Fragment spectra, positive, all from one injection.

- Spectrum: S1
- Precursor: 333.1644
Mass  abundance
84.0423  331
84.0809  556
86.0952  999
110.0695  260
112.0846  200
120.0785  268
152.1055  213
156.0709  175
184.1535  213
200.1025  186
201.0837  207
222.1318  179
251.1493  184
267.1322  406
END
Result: Low-mass fragments fit 84.0809 C5H10N+. Possible markers: 84.0809 (lysine or pipecolate immonium). RT 1.3 min.

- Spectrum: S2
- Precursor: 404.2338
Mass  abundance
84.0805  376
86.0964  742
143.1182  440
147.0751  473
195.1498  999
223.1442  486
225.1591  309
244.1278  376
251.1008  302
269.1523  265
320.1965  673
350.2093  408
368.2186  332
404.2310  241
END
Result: Low-mass fragments fit 143.1182 C7H15N2O+, 86.0964 C5H12N+, 84.0805 C5H10N+. Possible markers: 86.0964 (leucine or isoleucine immonium), 84.0805 (lysine or pipecolate immonium). RT 1.3 min.

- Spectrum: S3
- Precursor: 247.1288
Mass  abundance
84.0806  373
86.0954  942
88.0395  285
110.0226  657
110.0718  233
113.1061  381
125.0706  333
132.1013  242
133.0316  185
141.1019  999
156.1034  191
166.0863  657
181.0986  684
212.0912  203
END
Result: Tentatively aspartylleucine, CC(C)CC(NC(=O)C(N)CC(=O)O)C(=O)O or a related isomer (C10H18N2O5, [M+H]+). RT 1.2 min.

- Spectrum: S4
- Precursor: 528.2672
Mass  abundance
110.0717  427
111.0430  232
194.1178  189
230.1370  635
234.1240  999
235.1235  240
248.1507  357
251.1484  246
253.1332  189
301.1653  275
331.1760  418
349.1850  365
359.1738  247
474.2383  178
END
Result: C23H38N5O9+; most likely C23H37N5O9 as [M+H]+. No structure assigned. RT 1.1 min.
Assigned peaks: 110.0717 C5H8N3+; 194.1178 C11H16NO2+; 234.1240 C12H16N3O2+; 235.1235 C16H15N2+; 251.1484 C11H23O6+; 253.1332 C16H17N2O+; 359.1738 C20H25NO5+•
Possible structures for C23H37N5O9 [M+H]+ (probability): CC(C)CC(NCC(=O)C(O)C(O)C(O)CO)C(=O)NC(Cc1cnc[nH]1)C(=O)N1CCCC1C(=O)O (in silico) (0.17); CCC(C)C(NCC(=O)C(O)C(O)C(O)CO)C(=O)NC(Cc1cnc[nH]1)C(=O)N1CCCC1C(=O)O (in silico) (0.03); other (0.80)

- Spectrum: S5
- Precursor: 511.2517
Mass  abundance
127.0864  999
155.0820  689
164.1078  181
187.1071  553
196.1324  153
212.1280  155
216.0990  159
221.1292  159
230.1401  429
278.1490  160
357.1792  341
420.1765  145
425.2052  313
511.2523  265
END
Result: Tentatively CC(NC(=O)C1CCCN1C(=O)CNC(=O)C1CC(O)CN1C(=O)C1CCCN1C(=O)CN)C(=O)O or a related isomer (C22H34N6O8, [M+H]+). RT 1.1 min.
Assigned peaks: 127.0864 C6H11N2O+; 155.0820 C7H11N2O2+; 164.1078 C10H14NO+; 187.1071 C8H15N2O3+; 196.1324 C11H18NO2+; 212.1280 C11H18NO3+; 221.1292 C12H17N2O2+; 230.1401 C12H16N5+; 278.1490 C14H20N3O3+; 420.1765 C20H26N3O7+ (loss of C2H9N3O); 511.2523 C22H35N6O8+ precursor
Possible structures for C22H34N6O8 [M+H]+ (probability): CC(NC(=O)C1CCCN1C(=O)CNC(=O)C1CC(O)CN1C(=O)C1CCCN1C(=O)CN)C(=O)O (0.67); other (0.33)

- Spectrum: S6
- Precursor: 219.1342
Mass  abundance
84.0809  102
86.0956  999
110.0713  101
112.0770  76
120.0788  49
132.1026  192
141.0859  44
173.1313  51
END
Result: C9H19N2O4+; most likely C9H18N2O4 as [M+H]+. No structure assigned. Class: Carboxylic acids and derivatives. RT 1.0 min.
Assigned peaks: 84.0809 C5H10N+ (loss of C4H9NO4); 86.0956 C5H12N+ (loss of C4H7NO4); 132.1026 C6H14NO2+ (loss of C3H5NO2)
Possible structures for C9H18N2O4 [M+H]+ (probability): Serylleucine, CC(C)CC(NC(=O)C(N)CO)C(=O)O (0.14); Leu-Ser, CC(C)CC(N)C(=O)NC(CO)C(=O)O (0.03); other (0.83)

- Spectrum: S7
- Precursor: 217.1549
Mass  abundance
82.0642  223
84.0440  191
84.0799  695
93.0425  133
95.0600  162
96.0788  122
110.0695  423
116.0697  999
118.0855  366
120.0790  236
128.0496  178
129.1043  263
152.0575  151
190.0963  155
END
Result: Tentatively Ornithine-C5:0, CCCCC(=O)NC(CCCN)C(=O)O or a related isomer (C10H20N2O3, [M+H]+). Class: Carboxylic acids and derivatives. This scan alone may not settle the call. RT 1.0 min.
Assigned peaks: 82.0642 C5H8N+ (loss of C5H13NO3); 84.0440 C4H6NO+ (loss of C6H15NO2); 84.0799 C5H10N+ (loss of C5H11NO3); 95.0600 C5H7N2+ (loss of C5H14O3); 116.0697 C5H10NO2+ (loss of C5H11NO); 118.0855 C5H12NO2+ (loss of C5H9NO)
Possible structures for C10H20N2O3 [M+H]+ (probability): Lys-C4:0, CCCC(=O)NC(CCCCN)C(=O)O (0.12); Ornithine-C5:0, CCCCC(=O)NC(CCCN)C(=O)O (0.04); other (0.84)

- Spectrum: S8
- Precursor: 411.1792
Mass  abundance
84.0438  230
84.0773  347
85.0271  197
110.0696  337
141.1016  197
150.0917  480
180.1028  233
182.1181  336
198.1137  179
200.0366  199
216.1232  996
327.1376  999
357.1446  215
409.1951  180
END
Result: C16H31N2O8S+; most likely C16H30N2O8S as [M+H]+. No structure assigned. This scan alone may not settle the call. RT 1.3 min.
Assigned peaks: 84.0438 C4H6NO+; 141.1016 C7H13N2O+; 150.0917 C9H12NO+; 180.1028 C10H14NO2+; 182.1181 C10H16NO2+; 216.1232 C10H18NO4+ (loss of C6H13NO4S); 327.1376 C15H23N2O4S+ (loss of CH8O4)
Possible structures for C16H30N2O8S [M+H]+ (probability): CSCCC(NC(=O)C(NCC(=O)C(O)C(O)C(O)CO)C(C)C)C(=O)O (in silico) (0.08); CSCCC(NC(=O)C(NCC1(O)OCC(O)C(O)C1O)C(C)C)C(=O)O (in silico) (0.03); other (0.89)

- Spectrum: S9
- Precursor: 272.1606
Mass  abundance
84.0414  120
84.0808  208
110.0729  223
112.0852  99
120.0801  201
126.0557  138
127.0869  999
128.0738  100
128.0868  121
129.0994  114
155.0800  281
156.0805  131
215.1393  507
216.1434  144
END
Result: Tentatively Gly-Pro-Val, CC(C)C(NC(=O)C1CCCN1C(=O)CN)C(=O)O or a related isomer (C12H21N3O4, [M+H]+). RT 1.1 min.
Assigned peaks: 84.0808 C5H10N+ (loss of C7H12N2O4); 120.0801 C8H10N+ (loss of C4H12N2O4); 126.0557 C6H8NO2+ (loss of C6H14N2O2); 127.0869 C6H11N2O+ (loss of C6H11NO3); 215.1393 C10H19N2O3+ (loss of C2H3NO)
Possible structures for C12H21N3O4 [M+H]+ (probability): Gly-Pro-Val, CC(C)C(NC(=O)C1CCCN1C(=O)CN)C(=O)O (0.63); other (0.37)

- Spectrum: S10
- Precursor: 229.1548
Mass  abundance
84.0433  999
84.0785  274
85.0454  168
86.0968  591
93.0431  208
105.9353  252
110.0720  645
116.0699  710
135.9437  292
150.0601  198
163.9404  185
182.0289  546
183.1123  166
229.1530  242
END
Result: Best ion formula, uncertain: C11H21N2O3+. RT 1.3 min.

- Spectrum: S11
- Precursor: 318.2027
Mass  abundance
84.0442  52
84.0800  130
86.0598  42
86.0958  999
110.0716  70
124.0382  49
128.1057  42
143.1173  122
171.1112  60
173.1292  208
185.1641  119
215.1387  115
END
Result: C14H28N3O5+; most likely C14H27N3O5 as [M+H]+. No structure assigned. RT 1.3 min.
Assigned peaks: 84.0442 C4H6NO+; 84.0800 C5H10N+; 86.0598 C4H8NO+; 86.0958 C5H12N+; 110.0716 C5H8N3+; 143.1173 C7H15N2O+ (loss of C7H13NO4); 173.1292 C8H17N2O2+ (loss of C6H11NO3); 185.1641 C10H21N2O+ (loss of C4H7NO4); 215.1387 C10H19N2O3+ (loss of C4H9NO2)
Possible structures for C14H27N3O5 [M+H]+ (probability): Val-Leu-Ser, CC(C)CC(NC(=O)C(N)C(C)C)C(=O)NC(CO)C(=O)O (0.07); Leu-Ser-Val, CC(C)CC(N)C(=O)NC(CO)C(=O)NC(C(=O)O)C(C)C (0.04); Ser-Leu-Val, CC(C)CC(NC(=O)C(N)CO)C(=O)NC(C(=O)O)C(C)C (0.04); Val-Ile-Ser, CCC(C)C(NC(=O)C(N)C(C)C)C(=O)NC(CO)C(=O)O (0.03); other (0.82)

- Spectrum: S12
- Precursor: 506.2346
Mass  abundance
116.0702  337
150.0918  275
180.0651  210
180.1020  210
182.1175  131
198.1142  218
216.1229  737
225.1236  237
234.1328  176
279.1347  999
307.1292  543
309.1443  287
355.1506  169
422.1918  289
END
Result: C21H36N3O11+; most likely C21H35N3O11 as [M+H]+. No structure assigned. RT 1.4 min.
Assigned peaks: 116.0702 C5H10NO2+; 150.0918 C9H12NO+; 180.0651 C9H10NO3+; 180.1020 C10H14NO2+; 182.1175 C10H16NO2+; 198.1142 C13H14N2+•; 216.1229 C10H18NO4+; 225.1236 C11H17N2O3+; 234.1328 C10H20NO5+; 279.1347 C14H19N2O4+; 309.1443 C15H21N2O5+ (loss of C6H15NO6); 355.1506 C16H23N2O7+ (loss of C5H13NO4); 422.1918 C20H28N3O7+ (loss of CH8O4)
Possible structures for C21H35N3O11 [M+H]+ (probability): CC(C)C(NCC(=O)C(O)C(O)C(O)CO)C(=O)NC(CCC(=O)O)C(=O)N1CCCC1C(=O)O (in silico) (0.13); other (0.87)

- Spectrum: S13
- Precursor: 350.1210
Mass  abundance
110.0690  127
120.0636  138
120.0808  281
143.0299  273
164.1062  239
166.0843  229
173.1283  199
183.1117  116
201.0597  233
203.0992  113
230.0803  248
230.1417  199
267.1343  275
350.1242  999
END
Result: Low-mass fragments fit 120.0808 C8H10N+. Possible markers: 120.0808 (phenylalanine immonium). RT 1.1 min.

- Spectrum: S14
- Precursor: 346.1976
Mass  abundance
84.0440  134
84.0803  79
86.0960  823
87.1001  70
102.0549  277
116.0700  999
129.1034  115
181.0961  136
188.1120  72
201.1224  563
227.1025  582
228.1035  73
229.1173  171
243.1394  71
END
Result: C15H28N3O6+; most likely C15H27N3O6 as [M+H]+. No structure assigned. RT 1.3 min.
Assigned peaks: 84.0440 C4H6NO+; 84.0803 C5H10N+; 86.0960 C5H12N+; 102.0549 C4H8NO2+; 116.0700 C5H10NO2+; 181.0961 C9H13N2O2+ (loss of C6H15NO4); 201.1224 C9H17N2O3+ (loss of C6H11NO3); 227.1025 C10H15N2O4+ (loss of C5H13NO2); 229.1173 C10H17N2O4+ (loss of C5H11NO2)

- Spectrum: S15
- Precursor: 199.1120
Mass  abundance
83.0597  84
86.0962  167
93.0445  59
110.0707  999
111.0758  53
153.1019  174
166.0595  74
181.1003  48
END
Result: Unassigned. RT 1.0 min.

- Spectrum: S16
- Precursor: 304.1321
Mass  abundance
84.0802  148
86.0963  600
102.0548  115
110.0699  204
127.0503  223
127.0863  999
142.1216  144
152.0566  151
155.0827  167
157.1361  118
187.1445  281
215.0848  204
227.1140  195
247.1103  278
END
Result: C12H22N3O4S+; most likely C12H21N3O4S as [M+H]+. No structure assigned. This scan alone may not settle the call. RT 1.2 min.
Assigned peaks: 84.0802 C5H10N+; 86.0963 C5H12N+; 102.0548 C4H8NO2+; 127.0503 C5H7N2O2+ (loss of C7H15NO2S); 127.0863 C6H11N2O+ (loss of C6H11NO3S); 187.1445 C9H19N2O2+ (loss of C3H3NO2S); 215.0848 C9H15N2O2S+ (loss of C3H7NO2); 227.1140 C11H17NO4+•; 247.1103 C10H19N2O3S+ (loss of C2H3NO)
Possible structures for C12H21N3O4S [M+H]+ (probability): Gly-Pro-Met, CSCCC(NC(=O)C1CCCN1C(=O)CN)C(=O)O (0.12); other (0.88)

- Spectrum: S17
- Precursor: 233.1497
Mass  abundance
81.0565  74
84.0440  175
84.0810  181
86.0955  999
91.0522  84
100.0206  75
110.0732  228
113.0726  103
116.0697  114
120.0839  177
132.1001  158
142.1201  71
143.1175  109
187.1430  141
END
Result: C10H21N2O4+; most likely C10H20N2O4 as [M+H]+. No structure assigned. Class: Carboxylic acids and derivatives. RT 1.1 min.
Assigned peaks: 84.0440 C4H6NO+ (loss of C6H15NO3); 84.0810 C5H10N+ (loss of C5H11NO4); 86.0955 C5H12N+ (loss of C5H9NO4); 116.0697 C5H10NO2+ (loss of C5H11NO2); 143.1175 C7H15N2O+ (loss of C3H6O3); 187.1430 C9H19N2O2+ (loss of CH2O2)

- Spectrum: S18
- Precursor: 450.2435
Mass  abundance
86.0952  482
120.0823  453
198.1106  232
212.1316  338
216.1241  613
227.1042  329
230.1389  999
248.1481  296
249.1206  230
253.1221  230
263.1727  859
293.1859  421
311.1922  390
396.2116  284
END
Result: Mass differences fit 3 H2O to 396.2116. RT 1.4 min.

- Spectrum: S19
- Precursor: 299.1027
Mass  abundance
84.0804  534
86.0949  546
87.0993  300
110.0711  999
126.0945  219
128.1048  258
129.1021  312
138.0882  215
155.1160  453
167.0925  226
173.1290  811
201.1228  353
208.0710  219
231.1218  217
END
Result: Low-mass fragments fit 110.0711 C5H8N3+, 84.0804 C5H10N+. Possible markers: 110.0711 (histidine immonium), 84.0804 (lysine or pipecolate immonium). RT 1.4 min.

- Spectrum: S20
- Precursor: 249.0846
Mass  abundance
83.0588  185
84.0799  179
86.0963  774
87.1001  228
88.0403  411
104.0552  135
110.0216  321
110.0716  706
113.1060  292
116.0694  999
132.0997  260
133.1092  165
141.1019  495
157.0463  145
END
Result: C10H14N2NaO4+; most likely C10H14N2O4 as [M+Na]+. No structure assigned. This scan alone may not settle the call. RT 1.4 min.
Assigned peaks: 83.0588 C2H8N2Na+ (loss of C8H6O4); 84.0799 C5H10N+ (loss of C5H4NNaO4); 86.0963 C5H12N+ (loss of C5H2NNaO4); 88.0403 C3H6NO2+ (loss of C7H8NNaO2); 110.0216 C3H5NNaO2+ (loss of C7H9NO2); 141.1019 C7H13N2O+ (loss of C3HNaO3); 157.0463 C5H10NaO4+ (loss of C5H4N2)
Possible structures for C10H14N2O4 [M+Na]+ (probability): Carbidopa, CC(Cc1ccc(O)c(O)c1)(NN)C(=O)O (0.28); Porphobilinogen, NCc1[nH]cc(CCC(=O)O)c1CC(=O)O (0.08); other (0.64)

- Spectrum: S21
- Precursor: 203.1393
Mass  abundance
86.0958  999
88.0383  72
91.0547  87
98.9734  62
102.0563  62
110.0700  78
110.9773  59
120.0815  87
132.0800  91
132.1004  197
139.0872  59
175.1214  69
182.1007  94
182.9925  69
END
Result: C9H19N2O3+; most likely C9H18N2O3 as [M+H]+. No structure assigned. Class: Carboxylic acids and derivatives. RT 1.1 min.
Assigned peaks: 86.0958 C5H12N+ (loss of C4H7NO3); 88.0383 C3H6NO2+ (loss of C6H13NO); 91.0547 C7H7+ (loss of C2H12N2O3); 120.0815 C8H10N+ (loss of CH9NO3); 132.0800 C9H10N+ (loss of H9NO3); 139.0872 C7H11N2O+ (loss of C2H8O2)
Possible structures for C9H18N2O3 [M+H]+ (probability): H-Beta-Ala-Leu-OH, CC(C)CC(NC(=O)CCN)C(=O)O (0.04); Ala-Ile, CCC(C)C(NC(=O)C(C)N)C(=O)O (0.03); Ala-Leu, CC(C)CC(NC(=O)C(C)N)C(=O)O (0.03); other (0.90)

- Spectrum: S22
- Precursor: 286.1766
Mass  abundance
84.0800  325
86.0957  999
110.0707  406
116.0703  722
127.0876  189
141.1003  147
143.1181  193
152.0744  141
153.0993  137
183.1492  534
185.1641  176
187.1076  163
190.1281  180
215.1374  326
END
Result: C13H24N3O4+; most likely C13H23N3O4 as [M+H]+. No structure assigned. RT 1.2 min.
Assigned peaks: 84.0800 C5H10N+; 86.0957 C5H12N+; 110.0707 C5H8N3+ (loss of C8H16O4); 116.0703 C5H10NO2+ (loss of C8H14N2O2); 143.1181 C7H15N2O+ (loss of C6H9NO3); 183.1492 C10H19N2O+ (loss of C3H5NO3); 185.1641 C10H21N2O+ (loss of C3H3NO3); 187.1076 C8H15N2O3+ (loss of C5H9NO)
Possible structures for C13H23N3O4 [M+H]+ (probability): CC(C)CC(N)C(=O)NCC(=O)N1CCCC1C(=O)O (0.32); Ile-Gly-Pro, CCC(C)C(N)C(=O)NCC(=O)N1CCCC1C(=O)O (0.13); Gly-Leu-Pro, CC(C)CC(NC(=O)CN)C(=O)N1CCCC1C(=O)O (0.13); Gly-Ile-Pro, CCC(C)C(NC(=O)CN)C(=O)N1CCCC1C(=O)O (0.11); other (0.31)

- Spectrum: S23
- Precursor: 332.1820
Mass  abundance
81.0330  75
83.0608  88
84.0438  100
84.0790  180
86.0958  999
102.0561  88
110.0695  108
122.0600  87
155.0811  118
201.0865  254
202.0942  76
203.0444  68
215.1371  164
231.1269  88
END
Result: Best ion formula, uncertain: C14H26N3O6+. RT 1.4 min.
Assigned peaks: 81.0330 C5H5O+; 83.0608 C4H7N2+; 84.0438 C4H6NO+; 86.0958 C5H12N+; 122.0600 C7H8NO+; 155.0811 C7H11N2O2+ (loss of C7H15NO4); 201.0865 C8H13N2O4+ (loss of C6H13NO2)
Possible structures for C14H25N3O6 [M+H]+ (probability): Ile-Glu-Ala, CCC(C)C(N)C(=O)NC(CCC(=O)O)C(=O)NC(C)C(=O)O (0.15); Ile-Ala-Glu, CCC(C)C(N)C(=O)NC(C)C(=O)NC(CCC(=O)O)C(=O)O (0.08); other (0.77)

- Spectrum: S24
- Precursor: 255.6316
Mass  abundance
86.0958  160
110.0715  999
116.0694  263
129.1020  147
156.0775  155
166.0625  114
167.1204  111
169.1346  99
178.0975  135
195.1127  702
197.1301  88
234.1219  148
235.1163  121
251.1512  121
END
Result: No confident match or formula. RT 1.1 min.

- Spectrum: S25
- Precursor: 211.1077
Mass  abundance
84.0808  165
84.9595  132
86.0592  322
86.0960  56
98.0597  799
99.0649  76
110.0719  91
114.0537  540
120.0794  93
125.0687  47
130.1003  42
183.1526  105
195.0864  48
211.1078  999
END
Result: The ion is C10H15N2O3+. This scan alone may not settle the call. RT 1.2 min.
Assigned peaks: 84.0808 C5H10N+ (loss of C5H5NO3); 86.0592 C4H8NO+ (loss of C6H7NO2); 86.0960 C5H12N+ (loss of C5H3NO3); 98.0597 C5H8NO+ (loss of C5H7NO2); 211.1078 C10H15N2O3+ precursor
Possible structures for C10H14N2O3 [M+H]+ (probability): Cyclic-Pro-hyp, O=C1C2CC(O)CN2C(=O)C2CCCN12 (0.12); other (0.88)

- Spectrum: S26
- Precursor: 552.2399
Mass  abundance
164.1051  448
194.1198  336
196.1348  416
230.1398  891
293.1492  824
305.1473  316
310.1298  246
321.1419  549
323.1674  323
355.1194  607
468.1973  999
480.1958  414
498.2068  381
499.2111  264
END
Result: C22H38N3O13+; most likely C22H37N3O13 as [M+H]+. No structure assigned. This scan alone may not settle the call. RT 1.3 min.
Assigned peaks: 230.1398 C11H20NO4+; 293.1492 C15H21N2O4+; 310.1298 C15H20NO6+; 468.1973 C21H30N3O9+ (loss of CH8O4); 480.1958 C22H30N3O9+ (loss of H8O4); 498.2068 C22H32N3O10+ (loss of 3 H2O); 499.2111 C19H35N2O13+ (loss of C3H3N)

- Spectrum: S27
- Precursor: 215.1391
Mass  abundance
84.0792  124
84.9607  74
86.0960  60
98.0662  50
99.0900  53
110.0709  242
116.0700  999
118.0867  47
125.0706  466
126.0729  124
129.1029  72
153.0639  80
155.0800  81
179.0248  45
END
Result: C10H19N2O3+; most likely C10H18N2O3 as [M+H]+. No structure assigned. This scan alone may not settle the call. RT 1.0 min.
Assigned peaks: 86.0960 C5H12N+ (loss of C5H7NO3); 116.0700 C5H10NO2+ (loss of C5H9NO); 118.0867 C5H12NO2+ (loss of C5H7NO); 125.0706 C6H9N2O+ (loss of C4H10O2); 129.1029 C6H13N2O+ (loss of C4H6O2)

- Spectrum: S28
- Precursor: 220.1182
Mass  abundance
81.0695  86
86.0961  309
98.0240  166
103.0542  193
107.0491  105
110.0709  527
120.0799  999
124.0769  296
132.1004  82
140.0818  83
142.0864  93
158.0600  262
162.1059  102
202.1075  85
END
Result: Best ion formula, uncertain: C9H18NO5+. RT 1.4 min.
Assigned peaks: 81.0695 C6H9+ (loss of C3H9NO5); 86.0961 C5H12N+ (loss of C4H6O5); 98.0240 C4H4NO2+ (loss of C5H14O3); 103.0542 C8H7+ (loss of CH11NO5); 107.0491 C7H7O+ (loss of C2H11NO4); 120.0799 C8H10N+ (loss of CH8O5); 142.0864 C7H12NO2+ (loss of C2H6O3); 202.1075 C9H16NO4+ (loss of H2O)

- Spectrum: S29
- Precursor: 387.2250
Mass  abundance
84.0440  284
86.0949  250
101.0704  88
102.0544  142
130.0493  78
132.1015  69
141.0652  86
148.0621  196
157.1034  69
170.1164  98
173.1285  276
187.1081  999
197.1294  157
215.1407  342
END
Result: Best ion formula, uncertain: C17H31N4O6+. RT 1.3 min.
Assigned peaks: 84.0440 C4H6NO+; 101.0704 C4H9N2O+; 102.0544 C4H8NO2+; 130.0493 C5H8NO3+; 132.1015 C6H14NO2+; 141.0652 C6H9N2O2+; 148.0621 C8H8N2O+•; 173.1285 C8H17N2O2+; 187.1081 C8H15N2O3+; 197.1294 C10H17N2O2+ (loss of C7H14N2O4)

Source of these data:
Sample origin: Cutibacterium acnes
MS platform: maXis
Preparation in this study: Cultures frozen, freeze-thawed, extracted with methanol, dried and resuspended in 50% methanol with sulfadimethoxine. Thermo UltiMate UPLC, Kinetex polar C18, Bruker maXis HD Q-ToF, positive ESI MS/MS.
Run details: method: polar C18 reverse phase, positive ESI, maXis Q-ToF; material: bacterial culture; time: 72 h anaerobic incubation; extract: methanol; medium: reinforced clostridial medium with bile salts; strain: Propionibacterium acnes HL050PA3
Title: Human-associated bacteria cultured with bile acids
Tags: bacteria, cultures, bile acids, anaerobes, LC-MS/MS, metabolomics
